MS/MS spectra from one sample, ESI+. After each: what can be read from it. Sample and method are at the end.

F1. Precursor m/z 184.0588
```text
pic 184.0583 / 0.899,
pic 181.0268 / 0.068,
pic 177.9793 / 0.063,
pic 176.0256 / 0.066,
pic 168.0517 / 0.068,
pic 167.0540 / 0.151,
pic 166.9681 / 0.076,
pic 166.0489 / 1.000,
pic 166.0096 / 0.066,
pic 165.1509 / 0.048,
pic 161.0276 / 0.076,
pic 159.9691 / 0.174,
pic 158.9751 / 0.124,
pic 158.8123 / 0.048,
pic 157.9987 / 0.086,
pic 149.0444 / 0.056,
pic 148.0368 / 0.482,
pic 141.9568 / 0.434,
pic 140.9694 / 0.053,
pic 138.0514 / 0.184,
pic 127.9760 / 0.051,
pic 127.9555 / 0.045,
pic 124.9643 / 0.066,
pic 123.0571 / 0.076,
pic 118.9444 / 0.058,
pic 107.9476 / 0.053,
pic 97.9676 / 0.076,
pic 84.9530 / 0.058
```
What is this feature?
Ion formula probably C8H10NO4+. A better scan would help confirm this. RT = 59 s

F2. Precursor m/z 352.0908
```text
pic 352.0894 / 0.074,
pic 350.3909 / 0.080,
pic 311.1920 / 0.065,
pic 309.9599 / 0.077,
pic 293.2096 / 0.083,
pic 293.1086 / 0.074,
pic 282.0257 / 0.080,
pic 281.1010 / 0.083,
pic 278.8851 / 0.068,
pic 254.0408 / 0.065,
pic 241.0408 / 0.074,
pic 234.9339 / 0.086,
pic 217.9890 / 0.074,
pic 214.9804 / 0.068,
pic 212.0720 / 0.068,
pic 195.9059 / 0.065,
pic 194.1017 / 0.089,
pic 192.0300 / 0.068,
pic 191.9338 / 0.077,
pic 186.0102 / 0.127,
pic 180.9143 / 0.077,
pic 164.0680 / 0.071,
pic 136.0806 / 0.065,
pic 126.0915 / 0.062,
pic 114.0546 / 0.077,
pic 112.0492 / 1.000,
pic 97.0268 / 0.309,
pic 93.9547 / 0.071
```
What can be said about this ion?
Small ions: 126.0915 C7H12NO+, 114.0546 C5H8NO2+, 112.0492 C4H6N3O+. RT = 109 s

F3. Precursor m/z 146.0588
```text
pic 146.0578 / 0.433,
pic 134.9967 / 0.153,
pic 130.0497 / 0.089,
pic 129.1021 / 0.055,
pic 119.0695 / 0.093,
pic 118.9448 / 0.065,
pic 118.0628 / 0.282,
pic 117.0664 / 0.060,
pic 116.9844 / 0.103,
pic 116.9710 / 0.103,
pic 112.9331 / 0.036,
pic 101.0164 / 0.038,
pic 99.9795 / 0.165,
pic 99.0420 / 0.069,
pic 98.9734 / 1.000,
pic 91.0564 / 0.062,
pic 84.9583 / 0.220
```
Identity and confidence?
Ion formula probably C9H8NO+. A better scan would help confirm this. Some main peaks are unassigned, so the spectrum may be mixed. RT = 131 s

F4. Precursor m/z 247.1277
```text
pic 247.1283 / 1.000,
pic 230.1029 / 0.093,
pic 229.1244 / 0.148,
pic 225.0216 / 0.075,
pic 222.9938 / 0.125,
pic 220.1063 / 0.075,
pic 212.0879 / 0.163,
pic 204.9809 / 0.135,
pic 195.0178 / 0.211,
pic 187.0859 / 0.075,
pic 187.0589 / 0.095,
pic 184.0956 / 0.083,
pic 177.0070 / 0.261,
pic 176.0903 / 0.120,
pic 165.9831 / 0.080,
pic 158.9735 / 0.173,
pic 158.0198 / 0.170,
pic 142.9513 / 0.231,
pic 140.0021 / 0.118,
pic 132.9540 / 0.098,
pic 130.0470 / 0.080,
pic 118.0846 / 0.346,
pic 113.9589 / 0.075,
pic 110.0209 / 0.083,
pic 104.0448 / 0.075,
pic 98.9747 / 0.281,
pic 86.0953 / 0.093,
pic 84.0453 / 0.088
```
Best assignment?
Losses from the precursor: C5H7NO3 to 118.0846. Small ions: 118.0846 C5H12NO2+, 86.0953 C5H12N+. Possible markers: 86.0953 (leucine or isoleucine immonium). RT = 79 s

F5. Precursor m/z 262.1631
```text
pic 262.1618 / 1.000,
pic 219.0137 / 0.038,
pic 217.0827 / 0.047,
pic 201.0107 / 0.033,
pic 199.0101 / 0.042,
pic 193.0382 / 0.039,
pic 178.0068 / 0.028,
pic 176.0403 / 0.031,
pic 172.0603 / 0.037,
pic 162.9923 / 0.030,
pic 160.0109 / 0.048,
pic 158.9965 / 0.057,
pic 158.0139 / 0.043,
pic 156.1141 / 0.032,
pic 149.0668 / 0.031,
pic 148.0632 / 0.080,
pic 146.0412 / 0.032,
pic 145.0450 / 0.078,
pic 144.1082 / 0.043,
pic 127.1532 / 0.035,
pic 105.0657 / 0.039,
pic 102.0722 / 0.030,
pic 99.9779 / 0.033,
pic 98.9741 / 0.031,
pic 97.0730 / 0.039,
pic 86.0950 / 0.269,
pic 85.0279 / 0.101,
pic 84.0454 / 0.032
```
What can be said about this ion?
Ion formula probably C12H24NO5+. A better scan would help confirm this. RT = 54 s

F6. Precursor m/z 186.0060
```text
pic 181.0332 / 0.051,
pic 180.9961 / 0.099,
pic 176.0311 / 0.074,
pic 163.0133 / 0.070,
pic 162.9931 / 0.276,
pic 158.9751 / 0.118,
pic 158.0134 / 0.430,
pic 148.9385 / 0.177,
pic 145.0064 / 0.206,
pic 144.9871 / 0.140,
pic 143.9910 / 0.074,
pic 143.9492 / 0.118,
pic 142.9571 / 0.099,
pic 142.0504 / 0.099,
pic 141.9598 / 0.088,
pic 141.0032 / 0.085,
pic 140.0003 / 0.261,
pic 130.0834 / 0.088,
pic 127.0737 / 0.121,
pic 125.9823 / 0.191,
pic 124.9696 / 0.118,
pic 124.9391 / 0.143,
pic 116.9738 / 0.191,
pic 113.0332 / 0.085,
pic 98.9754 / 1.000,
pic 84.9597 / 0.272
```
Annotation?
Likely calcium adduct ion: CaC6H7N2ONa+. A better scan would help confirm this. Confidence 0.89. RT = 86 s

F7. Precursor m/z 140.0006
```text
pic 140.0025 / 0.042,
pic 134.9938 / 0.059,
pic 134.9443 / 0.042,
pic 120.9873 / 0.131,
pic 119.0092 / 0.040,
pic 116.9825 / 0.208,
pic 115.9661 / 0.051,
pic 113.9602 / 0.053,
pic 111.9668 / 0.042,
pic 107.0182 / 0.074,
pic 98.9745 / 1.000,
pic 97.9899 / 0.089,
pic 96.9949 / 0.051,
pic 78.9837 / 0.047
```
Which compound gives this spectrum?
Reads as inorganic or metal-containing ion. Confidence 0.80. RT = 78 s

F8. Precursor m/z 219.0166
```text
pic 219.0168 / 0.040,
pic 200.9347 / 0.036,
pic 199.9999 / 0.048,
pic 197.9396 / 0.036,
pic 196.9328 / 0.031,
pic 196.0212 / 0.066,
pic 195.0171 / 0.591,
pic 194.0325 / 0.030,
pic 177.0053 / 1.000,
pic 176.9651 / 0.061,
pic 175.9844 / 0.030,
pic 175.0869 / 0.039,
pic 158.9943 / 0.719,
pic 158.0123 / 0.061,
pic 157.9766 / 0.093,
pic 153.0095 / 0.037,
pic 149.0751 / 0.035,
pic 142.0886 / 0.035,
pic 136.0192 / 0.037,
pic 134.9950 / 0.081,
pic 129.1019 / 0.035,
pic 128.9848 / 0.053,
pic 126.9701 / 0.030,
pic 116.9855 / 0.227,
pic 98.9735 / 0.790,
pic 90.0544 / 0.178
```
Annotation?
Reads as metal adduct ion. Confidence 0.79. RT = 95 s

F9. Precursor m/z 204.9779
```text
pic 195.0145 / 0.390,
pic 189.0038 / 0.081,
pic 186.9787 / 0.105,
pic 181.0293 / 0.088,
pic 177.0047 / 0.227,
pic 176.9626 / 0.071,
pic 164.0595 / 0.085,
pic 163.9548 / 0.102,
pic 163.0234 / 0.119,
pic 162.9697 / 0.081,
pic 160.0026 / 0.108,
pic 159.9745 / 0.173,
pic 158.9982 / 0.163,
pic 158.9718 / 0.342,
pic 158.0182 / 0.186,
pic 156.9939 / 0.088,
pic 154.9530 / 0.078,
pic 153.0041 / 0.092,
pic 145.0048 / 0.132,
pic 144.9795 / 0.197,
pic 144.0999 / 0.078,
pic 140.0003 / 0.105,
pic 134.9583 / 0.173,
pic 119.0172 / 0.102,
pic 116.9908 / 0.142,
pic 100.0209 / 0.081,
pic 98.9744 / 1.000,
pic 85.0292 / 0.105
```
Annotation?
Losses from the precursor: CH2O2 to 158.9718. RT = 98 s

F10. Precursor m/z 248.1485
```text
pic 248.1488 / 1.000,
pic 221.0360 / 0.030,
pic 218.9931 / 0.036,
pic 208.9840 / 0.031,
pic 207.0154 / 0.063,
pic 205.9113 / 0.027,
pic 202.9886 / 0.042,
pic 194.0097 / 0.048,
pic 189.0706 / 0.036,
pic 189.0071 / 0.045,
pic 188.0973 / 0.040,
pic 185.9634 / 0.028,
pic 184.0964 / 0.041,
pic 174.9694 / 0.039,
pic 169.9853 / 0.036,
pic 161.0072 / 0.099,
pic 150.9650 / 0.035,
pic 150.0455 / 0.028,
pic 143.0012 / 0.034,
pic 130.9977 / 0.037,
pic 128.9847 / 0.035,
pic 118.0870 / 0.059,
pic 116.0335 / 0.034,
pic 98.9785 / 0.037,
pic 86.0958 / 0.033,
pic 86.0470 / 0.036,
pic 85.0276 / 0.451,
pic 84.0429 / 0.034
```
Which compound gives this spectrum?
Ion formula probably C11H22NO5+. Confidence 0.83. RT = 32 s.
Annotated peaks: m/z 248.1488 precursor; m/z 184.0964 C9H14NO3+ (loss of C2H8O2); m/z 130.9977 C4H3O5+ (loss of C7H19N); m/z 116.0335 C4H6NO3+ (loss of C7H16O2); m/z 86.0958 C5H12N+ (loss of C6H10O5); m/z 85.0276 C4H5O2+ (loss of C7H17NO3); m/z 84.0429 C4H6NO+ (loss of C7H16O4)

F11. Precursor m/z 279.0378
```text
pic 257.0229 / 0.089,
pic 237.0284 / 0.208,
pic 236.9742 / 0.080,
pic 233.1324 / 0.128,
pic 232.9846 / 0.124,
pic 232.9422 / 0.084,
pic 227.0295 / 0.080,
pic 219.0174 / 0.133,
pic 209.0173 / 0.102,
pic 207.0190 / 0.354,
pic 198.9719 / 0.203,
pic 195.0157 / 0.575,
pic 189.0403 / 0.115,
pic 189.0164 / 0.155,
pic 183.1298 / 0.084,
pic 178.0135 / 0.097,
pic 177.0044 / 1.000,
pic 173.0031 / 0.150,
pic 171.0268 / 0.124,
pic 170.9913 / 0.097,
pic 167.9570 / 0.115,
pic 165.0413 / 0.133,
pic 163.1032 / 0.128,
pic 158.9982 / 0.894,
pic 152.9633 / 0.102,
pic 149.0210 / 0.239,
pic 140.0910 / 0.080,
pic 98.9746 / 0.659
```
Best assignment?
Reads as metal adduct ion. A better scan would help confirm this. Confidence 0.89. RT = 107 s

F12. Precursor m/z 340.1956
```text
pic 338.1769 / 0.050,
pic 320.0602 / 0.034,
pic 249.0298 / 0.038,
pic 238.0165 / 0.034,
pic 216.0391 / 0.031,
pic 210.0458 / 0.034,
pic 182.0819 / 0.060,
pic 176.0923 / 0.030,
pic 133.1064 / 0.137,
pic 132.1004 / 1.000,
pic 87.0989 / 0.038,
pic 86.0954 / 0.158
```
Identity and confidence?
Small ions: 86.0954 C5H12N+. Possible markers: 86.0954 (leucine or isoleucine immonium). Tentative formulas, best first: C14H30NO8+, score 0.11. RT = 34 s

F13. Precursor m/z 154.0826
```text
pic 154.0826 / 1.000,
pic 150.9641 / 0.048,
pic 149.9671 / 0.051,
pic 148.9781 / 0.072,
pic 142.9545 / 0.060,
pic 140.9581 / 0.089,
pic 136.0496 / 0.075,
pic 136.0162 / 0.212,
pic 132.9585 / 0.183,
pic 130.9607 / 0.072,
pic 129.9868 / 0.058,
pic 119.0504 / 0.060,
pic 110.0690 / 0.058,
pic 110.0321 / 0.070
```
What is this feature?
Ion formula probably C6H13NNaO2+. Another ion of the same compound would help confirm this. RT = 31 s

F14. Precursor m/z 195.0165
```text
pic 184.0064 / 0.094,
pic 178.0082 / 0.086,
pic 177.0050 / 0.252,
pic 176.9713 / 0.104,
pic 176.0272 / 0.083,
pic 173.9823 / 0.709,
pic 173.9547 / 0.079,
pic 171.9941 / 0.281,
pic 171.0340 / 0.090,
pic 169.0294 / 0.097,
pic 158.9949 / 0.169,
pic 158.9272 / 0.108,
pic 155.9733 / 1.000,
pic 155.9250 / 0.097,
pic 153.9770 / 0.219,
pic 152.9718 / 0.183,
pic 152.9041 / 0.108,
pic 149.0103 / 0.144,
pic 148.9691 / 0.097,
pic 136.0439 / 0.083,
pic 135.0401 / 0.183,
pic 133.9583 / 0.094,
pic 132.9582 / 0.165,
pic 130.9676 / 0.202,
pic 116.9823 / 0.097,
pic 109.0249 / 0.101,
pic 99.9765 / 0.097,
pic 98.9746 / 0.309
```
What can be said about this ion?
Reads as inorganic or metal-containing ion. Confidence 0.80. RT = 104 s

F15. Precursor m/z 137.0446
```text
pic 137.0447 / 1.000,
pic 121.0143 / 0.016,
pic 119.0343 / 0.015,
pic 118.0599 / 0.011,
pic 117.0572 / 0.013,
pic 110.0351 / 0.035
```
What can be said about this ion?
Tentatively Allopurinol, Oc1ncnc2n[nH]cc12 or a related isomer (C5H4N4O, [M+H]+). Confidence 0.52. RT = 53 s.
Structure candidates for C5H4N4O [M+H]+, most likely first: Allopurinol, Oc1ncnc2n[nH]cc12 41%; not listed 59%
Annotated peaks: m/z 137.0447 precursor; m/z 121.0143 C4HN4O+ (loss of CH4); m/z 119.0343 C5H3N4+ (loss of H2O); m/z 110.0351 C4H4N3O+ (loss of HCN)

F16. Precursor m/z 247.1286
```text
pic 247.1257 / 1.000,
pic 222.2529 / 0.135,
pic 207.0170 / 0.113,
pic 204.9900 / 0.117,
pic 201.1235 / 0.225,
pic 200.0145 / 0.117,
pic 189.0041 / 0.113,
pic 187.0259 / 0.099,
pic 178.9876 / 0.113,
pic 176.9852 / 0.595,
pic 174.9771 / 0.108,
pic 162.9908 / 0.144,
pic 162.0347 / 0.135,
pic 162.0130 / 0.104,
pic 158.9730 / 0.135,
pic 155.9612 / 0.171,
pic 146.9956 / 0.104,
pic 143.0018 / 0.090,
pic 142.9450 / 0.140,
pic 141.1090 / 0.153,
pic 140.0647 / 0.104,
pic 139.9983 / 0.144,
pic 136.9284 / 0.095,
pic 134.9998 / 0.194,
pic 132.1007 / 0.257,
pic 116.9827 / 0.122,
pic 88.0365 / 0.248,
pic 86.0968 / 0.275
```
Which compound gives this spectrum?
The ion is C10H19N2O5+. A better scan would help confirm this. Some main peaks are unassigned, so the spectrum may be mixed. RT = 105 s

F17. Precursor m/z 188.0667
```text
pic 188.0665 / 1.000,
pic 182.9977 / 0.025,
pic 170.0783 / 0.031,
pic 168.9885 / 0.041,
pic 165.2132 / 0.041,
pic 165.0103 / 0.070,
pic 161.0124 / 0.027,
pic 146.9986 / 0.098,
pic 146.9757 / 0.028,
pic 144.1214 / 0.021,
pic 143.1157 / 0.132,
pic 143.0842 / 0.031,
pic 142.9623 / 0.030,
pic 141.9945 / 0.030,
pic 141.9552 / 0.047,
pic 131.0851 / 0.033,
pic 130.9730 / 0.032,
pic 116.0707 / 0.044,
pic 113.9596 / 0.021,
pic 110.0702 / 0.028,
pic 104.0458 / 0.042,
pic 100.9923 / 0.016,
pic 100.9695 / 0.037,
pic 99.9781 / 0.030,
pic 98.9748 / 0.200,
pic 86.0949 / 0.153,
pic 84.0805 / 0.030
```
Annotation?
Ion formula probably C9H11NNaO2+. Another ion of the same compound would help confirm this. RT = 60 s

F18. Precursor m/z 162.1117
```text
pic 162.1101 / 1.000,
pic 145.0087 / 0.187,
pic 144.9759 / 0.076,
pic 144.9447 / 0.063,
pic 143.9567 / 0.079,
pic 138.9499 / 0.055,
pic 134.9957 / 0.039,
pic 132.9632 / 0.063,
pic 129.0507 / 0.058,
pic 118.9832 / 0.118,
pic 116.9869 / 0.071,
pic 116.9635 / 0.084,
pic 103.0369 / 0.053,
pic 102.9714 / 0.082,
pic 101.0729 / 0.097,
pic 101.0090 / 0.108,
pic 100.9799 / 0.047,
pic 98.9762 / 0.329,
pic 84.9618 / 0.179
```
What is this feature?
Reads as inorganic or metal-containing ion. A better scan would help confirm this. Confidence 0.70. RT = 113 s

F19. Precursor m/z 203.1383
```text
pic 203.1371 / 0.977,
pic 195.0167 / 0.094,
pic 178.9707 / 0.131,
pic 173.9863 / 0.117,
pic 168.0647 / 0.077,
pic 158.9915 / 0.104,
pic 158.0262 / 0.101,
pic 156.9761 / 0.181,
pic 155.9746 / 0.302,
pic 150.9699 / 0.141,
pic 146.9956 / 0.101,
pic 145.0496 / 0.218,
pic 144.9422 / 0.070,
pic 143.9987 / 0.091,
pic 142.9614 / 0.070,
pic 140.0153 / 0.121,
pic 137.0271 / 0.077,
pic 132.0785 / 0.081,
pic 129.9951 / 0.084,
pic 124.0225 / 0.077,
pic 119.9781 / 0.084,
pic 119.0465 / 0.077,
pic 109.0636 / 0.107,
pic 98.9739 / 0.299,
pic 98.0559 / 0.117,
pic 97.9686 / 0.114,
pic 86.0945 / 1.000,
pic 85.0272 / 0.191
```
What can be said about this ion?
Ion formula probably C9H19N2O3+. Some main peaks are unassigned, so the spectrum may be mixed. RT = 55 s

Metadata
Organism or sample type: Mus musculus
Mass spectrometer: maXis
Health: autism spectrum disorder model
Dataset: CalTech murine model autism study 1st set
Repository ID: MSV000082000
